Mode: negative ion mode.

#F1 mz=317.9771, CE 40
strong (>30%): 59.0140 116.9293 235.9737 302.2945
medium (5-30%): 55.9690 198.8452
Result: Reads as inorganic or metal-containing ion. Confidence 0.80. RT = 564 s

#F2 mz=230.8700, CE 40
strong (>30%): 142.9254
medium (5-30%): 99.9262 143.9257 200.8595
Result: Reads as inorganic or metal-containing ion. Confidence 0.80. RT = 565 s

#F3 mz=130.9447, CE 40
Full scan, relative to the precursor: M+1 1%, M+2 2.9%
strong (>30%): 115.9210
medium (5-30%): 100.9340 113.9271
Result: Reads as inorganic or metal-containing ion. Confidence 0.80. RT = 566 s

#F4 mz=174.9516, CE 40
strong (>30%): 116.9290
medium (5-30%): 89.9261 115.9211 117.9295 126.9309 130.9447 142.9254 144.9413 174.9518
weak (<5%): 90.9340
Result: Reads as inorganic or metal-containing ion. Confidence 0.80. RT = 569 s

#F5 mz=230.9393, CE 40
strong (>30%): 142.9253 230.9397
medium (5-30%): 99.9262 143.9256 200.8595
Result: Reads as inorganic or metal-containing ion. Confidence 0.80. The spectrum may be mixed. RT = 570 s

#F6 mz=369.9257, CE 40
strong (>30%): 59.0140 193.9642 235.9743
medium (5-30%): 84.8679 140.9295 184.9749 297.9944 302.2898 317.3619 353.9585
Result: Reads as inorganic or metal-containing ion. Confidence 0.80. RT = 570 s

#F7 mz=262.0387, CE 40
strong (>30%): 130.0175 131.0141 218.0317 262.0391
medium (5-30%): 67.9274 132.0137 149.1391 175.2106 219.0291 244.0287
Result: Reads as metal adduct ion. Confidence 0.60. RT = 570 s

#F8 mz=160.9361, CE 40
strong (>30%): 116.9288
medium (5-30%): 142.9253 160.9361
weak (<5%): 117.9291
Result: Reads as inorganic or metal-containing ion. Confidence 0.80. RT = 570 s

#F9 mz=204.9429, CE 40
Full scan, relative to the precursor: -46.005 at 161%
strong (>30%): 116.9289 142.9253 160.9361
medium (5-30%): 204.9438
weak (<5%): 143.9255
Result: Reads as inorganic or metal-containing ion. Confidence 0.80. RT = 571 s

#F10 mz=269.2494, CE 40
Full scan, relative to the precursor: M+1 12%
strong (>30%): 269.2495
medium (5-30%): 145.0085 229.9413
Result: Composition C17H33O2-; not identified further. A better scan would help confirm this. RT = 572 s

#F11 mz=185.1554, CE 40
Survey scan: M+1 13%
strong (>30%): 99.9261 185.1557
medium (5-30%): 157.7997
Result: Tentative composition C11H21O2-. A better scan would help confirm this. RT = 574 s

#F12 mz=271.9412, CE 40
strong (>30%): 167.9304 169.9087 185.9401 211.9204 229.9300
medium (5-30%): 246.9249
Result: Reads as inorganic or metal-containing ion. Confidence 0.80. RT = 574 s

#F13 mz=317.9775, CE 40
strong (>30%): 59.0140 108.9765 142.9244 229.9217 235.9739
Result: Reads as inorganic or metal-containing ion. Confidence 0.80. RT = 574 s

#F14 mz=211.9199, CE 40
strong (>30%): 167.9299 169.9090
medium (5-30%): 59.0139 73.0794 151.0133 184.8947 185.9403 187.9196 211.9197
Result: Reads as inorganic or metal-containing ion. Confidence 0.80. RT = 575 s

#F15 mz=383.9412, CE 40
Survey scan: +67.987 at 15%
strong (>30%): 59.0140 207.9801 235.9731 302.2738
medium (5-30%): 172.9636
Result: Reads as inorganic or metal-containing ion. A better scan would help confirm this. Confidence 0.78. RT = 578 s

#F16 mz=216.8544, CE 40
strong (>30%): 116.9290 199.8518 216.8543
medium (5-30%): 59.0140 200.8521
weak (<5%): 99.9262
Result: Reads as inorganic or metal-containing ion. Confidence 0.80. RT = 583 s

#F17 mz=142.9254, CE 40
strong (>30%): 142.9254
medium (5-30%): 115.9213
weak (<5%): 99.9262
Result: Tentative composition C3BrN2-. RT = 583 s

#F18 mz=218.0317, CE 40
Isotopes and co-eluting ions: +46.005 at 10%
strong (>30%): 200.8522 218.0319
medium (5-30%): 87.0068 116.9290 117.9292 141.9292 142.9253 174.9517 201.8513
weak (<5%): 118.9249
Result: Reads as inorganic or metal-containing ion. Confidence 0.80. RT = 583 s

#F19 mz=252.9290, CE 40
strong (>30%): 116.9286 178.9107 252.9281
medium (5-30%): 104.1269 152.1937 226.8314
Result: Reads as inorganic or metal-containing ion. Confidence 0.65. The spectrum may be mixed. RT = 585 s

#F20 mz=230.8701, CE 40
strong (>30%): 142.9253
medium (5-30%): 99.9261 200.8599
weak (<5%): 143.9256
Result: Reads as inorganic or metal-containing ion. Confidence 0.80. The spectrum may be mixed. RT = 585 s

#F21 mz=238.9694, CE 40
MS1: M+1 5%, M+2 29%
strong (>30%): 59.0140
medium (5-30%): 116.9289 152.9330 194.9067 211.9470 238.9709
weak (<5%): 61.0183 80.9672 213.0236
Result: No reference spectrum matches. Ranked ion formulas (unconfirmed): C6H7O6S2-, score 0.35. RT = 585 s

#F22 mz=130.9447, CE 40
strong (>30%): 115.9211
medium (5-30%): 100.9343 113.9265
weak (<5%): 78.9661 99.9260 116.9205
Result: Reads as inorganic or metal-containing ion. Confidence 0.80. RT = 586 s

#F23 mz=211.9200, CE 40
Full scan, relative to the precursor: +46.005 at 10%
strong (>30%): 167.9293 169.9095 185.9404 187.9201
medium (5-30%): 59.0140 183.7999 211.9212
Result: Reads as inorganic or metal-containing ion. Confidence 0.80. RT = 586 s

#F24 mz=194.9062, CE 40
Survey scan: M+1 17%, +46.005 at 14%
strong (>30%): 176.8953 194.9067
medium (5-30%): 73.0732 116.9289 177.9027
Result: Reads as inorganic or metal-containing ion. Confidence 0.80. RT = 587 s

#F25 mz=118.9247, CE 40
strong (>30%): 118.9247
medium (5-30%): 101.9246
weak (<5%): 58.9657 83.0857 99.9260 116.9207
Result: Reads as inorganic or metal-containing ion. Confidence 0.65. RT = 589 s

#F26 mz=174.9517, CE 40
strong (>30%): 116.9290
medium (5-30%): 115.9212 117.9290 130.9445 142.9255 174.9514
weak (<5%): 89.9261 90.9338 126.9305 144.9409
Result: Reads as inorganic or metal-containing ion. Confidence 0.80. RT = 589 s

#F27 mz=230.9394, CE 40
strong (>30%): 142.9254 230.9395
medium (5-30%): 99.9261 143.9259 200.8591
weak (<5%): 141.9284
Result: Reads as inorganic or metal-containing ion. Confidence 0.80. The spectrum may be mixed. RT = 590 s

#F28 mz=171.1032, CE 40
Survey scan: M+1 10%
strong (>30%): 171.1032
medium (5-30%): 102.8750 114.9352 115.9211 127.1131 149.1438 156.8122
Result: Tentative composition C9H15O3-. RT = 590 s

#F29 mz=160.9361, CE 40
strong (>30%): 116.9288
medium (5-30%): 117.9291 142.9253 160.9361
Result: Reads as inorganic or metal-containing ion. Confidence 0.80. RT = 591 s

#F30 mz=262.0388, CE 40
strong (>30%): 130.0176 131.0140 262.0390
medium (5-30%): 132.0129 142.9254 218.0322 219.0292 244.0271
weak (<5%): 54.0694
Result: Reads as metal adduct ion. Confidence 0.60. RT = 591 s

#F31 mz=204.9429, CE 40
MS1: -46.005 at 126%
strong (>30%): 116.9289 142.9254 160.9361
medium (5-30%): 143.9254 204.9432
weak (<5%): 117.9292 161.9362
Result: Reads as inorganic or metal-containing ion. Confidence 0.80. RT = 592 s

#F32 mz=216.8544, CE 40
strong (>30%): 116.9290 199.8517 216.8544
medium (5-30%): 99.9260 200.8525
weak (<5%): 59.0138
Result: Reads as inorganic or metal-containing ion. Confidence 0.80. RT = 593 s

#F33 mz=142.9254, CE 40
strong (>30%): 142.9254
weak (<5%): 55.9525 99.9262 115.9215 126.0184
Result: Tentative composition C3BrN2-. A better scan would help confirm this. RT = 594 s

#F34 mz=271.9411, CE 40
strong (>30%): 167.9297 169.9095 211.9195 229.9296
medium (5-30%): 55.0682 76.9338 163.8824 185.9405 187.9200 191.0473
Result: Reads as inorganic or metal-containing ion. Confidence 0.80. RT = 595 s

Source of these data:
Species: Mus musculus
MS platform: Thermo Q Exactive HF hybrid Orbitrap
Genotype: wild type
Strain: C57 (wild-type control for Shank3b)
Material: anterior cingulate cortex
Sample: chromatography: Reversed phase; Thermo Hypersil GOLD aQ (100 x 2.1mm,1.9um); sample source: Anterior Cingulate Cortex
Dataset: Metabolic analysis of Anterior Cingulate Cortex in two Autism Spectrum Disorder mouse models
